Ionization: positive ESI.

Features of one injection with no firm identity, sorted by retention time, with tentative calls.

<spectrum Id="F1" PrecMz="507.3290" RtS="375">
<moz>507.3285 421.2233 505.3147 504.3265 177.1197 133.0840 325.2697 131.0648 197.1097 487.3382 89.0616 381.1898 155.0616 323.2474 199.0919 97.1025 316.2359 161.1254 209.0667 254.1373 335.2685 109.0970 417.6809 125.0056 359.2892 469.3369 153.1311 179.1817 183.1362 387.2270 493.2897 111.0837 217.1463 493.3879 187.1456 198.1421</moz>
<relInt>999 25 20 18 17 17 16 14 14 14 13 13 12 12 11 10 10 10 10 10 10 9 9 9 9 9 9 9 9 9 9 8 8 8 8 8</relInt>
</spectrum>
Best ion formula, uncertain: C29H47O7+. This scan alone may not settle the call.

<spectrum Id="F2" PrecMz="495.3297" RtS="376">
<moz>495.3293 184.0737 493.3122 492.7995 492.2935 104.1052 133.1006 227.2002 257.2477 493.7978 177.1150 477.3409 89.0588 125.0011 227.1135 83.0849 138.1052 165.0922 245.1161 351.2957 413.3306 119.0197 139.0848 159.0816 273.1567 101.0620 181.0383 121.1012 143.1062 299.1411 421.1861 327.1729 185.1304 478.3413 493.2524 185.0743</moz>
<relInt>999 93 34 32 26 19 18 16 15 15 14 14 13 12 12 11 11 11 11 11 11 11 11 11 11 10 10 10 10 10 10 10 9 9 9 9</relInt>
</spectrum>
By mass alone: 143.1062 C8H15O2+, 133.1006 C10H13+, 121.1012 C9H13+, 89.0588 C4H9O2+, 83.0849 C6H11+.

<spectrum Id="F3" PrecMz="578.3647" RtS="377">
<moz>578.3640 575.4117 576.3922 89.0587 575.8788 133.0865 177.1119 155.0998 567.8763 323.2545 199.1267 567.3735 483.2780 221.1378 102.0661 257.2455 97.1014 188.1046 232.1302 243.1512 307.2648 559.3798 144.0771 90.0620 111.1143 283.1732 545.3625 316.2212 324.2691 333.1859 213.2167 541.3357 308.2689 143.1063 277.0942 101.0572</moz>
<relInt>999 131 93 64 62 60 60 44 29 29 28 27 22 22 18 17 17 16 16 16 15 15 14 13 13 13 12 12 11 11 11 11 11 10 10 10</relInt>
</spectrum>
By mass alone: 143.1063 C8H15O2+, 97.1014 C7H13+, 89.0587 C4H9O2+. Often a marker: 89.0587 (polyethylene glycol unit); isomers are possible.

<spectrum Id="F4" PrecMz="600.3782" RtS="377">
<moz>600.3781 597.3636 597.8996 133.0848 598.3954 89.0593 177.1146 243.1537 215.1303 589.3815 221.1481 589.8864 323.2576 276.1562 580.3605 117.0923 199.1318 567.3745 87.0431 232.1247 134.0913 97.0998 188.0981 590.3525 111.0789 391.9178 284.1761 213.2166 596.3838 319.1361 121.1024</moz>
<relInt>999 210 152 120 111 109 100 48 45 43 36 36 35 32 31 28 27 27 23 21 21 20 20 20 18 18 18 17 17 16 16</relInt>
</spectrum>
By mass alone: 89.0593 C4H9O2+, 87.0431 C4H7O2+. Often a marker: 89.0593 (polyethylene glycol unit); isomers are possible.

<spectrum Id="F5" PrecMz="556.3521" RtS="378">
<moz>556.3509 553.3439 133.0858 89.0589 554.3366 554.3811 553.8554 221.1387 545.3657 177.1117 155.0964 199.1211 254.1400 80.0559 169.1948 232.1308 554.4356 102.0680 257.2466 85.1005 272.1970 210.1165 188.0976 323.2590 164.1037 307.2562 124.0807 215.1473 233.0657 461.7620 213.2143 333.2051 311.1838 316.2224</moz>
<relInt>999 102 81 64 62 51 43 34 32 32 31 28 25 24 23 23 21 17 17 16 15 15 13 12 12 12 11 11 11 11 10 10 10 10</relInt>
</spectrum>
By mass alone: 169.1948 C12H25+, 133.0858 C6H13O3+, 89.0589 C4H9O2+, 85.1005 C6H13+. Often a marker: 133.0858 (polyethylene glycol unit), 89.0589 (polyethylene glycol unit); isomers are possible.

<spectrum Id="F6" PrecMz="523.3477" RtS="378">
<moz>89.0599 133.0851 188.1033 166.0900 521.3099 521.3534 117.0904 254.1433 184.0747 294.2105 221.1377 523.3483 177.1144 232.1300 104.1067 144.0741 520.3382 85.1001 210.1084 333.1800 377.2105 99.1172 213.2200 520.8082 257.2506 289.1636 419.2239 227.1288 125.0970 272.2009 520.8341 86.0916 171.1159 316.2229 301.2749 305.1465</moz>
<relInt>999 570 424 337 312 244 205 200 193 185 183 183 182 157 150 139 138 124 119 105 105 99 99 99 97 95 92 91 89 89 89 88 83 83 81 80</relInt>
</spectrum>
By mass alone: 171.1159 C13H15+, 104.1067 C5H14NO+, 99.1172 C7H15+, 89.0599 C4H9O2+. Often a marker: 104.1067 (choline), 89.0599 (polyethylene glycol unit); isomers are possible.

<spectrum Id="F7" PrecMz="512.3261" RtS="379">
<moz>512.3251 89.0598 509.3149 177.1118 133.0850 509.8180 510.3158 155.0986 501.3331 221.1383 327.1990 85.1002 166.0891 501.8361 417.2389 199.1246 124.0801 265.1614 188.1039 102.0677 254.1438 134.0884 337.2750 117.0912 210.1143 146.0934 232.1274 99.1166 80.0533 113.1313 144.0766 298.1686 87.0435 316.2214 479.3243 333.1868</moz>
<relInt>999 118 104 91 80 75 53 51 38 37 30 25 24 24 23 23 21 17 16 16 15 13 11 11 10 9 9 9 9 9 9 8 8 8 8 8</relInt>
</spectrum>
By mass alone: 117.0912 C6H13O2+, 99.1166 C7H15+, 89.0598 C4H9O2+, 87.0435 C4H7O2+, 85.1002 C6H13+. Often a marker: 89.0598 (polyethylene glycol unit); isomers are possible.

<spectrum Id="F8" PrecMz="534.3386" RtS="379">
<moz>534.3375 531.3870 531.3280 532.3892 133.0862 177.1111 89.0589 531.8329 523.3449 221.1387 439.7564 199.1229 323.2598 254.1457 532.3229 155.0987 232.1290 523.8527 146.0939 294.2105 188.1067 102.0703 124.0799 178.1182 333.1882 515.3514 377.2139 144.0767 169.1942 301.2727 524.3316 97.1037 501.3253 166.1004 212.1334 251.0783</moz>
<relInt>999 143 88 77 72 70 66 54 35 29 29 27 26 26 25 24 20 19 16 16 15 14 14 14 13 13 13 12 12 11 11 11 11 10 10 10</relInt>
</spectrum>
By mass alone: 169.1942 C12H25+, 133.0862 C6H13O3+, 89.0589 C4H9O2+. Often a marker: 133.0862 (polyethylene glycol unit), 89.0589 (polyethylene glycol unit); isomers are possible.

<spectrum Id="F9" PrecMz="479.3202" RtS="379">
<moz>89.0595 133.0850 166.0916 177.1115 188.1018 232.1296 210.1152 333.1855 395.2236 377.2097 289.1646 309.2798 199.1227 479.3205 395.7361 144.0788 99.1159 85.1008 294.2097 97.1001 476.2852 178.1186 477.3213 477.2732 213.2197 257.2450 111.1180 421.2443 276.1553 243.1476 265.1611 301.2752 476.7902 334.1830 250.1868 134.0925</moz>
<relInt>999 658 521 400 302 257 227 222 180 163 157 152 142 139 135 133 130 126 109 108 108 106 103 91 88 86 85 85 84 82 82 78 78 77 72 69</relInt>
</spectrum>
By mass alone: 99.1159 C7H15+, 89.0595 C4H9O2+, 85.1008 C6H13+. Often a marker: 89.0595 (polyethylene glycol unit); isomers are possible.

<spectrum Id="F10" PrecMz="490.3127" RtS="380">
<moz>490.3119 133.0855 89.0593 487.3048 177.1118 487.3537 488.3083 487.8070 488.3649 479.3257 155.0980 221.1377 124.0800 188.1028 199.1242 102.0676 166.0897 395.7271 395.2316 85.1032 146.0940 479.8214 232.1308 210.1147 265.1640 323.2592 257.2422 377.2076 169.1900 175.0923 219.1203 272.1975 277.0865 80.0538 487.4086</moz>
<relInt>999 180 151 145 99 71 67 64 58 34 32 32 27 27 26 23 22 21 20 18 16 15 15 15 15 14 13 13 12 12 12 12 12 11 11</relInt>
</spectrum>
By mass alone: 133.0855 C6H13O3+, 89.0593 C4H9O2+. Often a marker: 133.0855 (polyethylene glycol unit), 89.0593 (polyethylene glycol unit); isomers are possible.

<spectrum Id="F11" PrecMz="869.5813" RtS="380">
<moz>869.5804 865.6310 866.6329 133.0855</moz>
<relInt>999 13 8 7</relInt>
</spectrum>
Best ion formula, uncertain: C42H86NaO16+. Another ion of the same compound would help confirm this.

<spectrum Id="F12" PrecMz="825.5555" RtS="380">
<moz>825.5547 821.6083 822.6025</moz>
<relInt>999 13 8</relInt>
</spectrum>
Best ion formula, uncertain: C40H82NaO15+. Another ion of the same compound would help confirm this.

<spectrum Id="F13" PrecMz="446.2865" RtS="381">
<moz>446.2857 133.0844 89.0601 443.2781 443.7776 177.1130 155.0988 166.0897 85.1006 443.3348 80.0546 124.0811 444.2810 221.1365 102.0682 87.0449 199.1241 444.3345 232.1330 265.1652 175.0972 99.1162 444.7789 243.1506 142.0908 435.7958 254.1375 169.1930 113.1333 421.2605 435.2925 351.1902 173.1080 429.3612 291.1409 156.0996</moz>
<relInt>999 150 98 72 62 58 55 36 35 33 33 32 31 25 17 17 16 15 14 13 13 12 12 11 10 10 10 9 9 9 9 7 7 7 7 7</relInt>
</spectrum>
By mass alone: 99.1162 C7H15+, 89.0601 C4H9O2+, 85.1006 C6H13+. Often a marker: 89.0601 (polyethylene glycol unit); isomers are possible.

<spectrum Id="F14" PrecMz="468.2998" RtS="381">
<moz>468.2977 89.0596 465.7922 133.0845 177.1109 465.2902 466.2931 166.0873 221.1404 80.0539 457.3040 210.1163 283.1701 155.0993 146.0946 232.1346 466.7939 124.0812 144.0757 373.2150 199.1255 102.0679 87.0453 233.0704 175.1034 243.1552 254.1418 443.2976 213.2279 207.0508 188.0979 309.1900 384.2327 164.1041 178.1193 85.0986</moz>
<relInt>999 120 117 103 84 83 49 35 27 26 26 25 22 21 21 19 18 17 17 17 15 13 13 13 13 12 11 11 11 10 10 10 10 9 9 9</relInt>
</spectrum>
By mass alone: 144.0757 C5H10N3O2+, 89.0596 C4H9O2+. Often a marker: 89.0596 (polyethylene glycol unit); isomers are possible.

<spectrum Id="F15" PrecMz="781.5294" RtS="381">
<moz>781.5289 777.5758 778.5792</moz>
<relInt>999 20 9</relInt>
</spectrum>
Best ion formula, uncertain: C38H78NaO14+. Another ion of the same compound would help confirm this.

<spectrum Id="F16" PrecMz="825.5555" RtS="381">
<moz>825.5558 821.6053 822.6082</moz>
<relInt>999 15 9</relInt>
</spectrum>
Best ion formula, uncertain: C40H82NaO15+. Another ion of the same compound would help confirm this.
